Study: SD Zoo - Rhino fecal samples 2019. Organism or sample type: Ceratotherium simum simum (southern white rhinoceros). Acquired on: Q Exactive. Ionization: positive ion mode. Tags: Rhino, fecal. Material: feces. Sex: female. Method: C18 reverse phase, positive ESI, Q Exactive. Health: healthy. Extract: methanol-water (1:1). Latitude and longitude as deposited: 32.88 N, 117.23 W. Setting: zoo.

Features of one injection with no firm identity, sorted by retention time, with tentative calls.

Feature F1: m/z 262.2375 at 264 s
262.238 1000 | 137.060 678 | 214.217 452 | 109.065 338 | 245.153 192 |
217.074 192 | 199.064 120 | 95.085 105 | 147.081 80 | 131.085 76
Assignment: Tentative composition C14H32NO3+.

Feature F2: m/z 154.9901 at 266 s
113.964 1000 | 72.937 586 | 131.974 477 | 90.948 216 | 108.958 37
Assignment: Reads as inorganic or metal-containing ion. Estimated probability 0.80.

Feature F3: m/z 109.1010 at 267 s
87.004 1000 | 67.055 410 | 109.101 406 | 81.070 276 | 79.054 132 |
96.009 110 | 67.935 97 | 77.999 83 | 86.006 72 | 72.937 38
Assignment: The ion is C8H13+. A better scan would help confirm this.
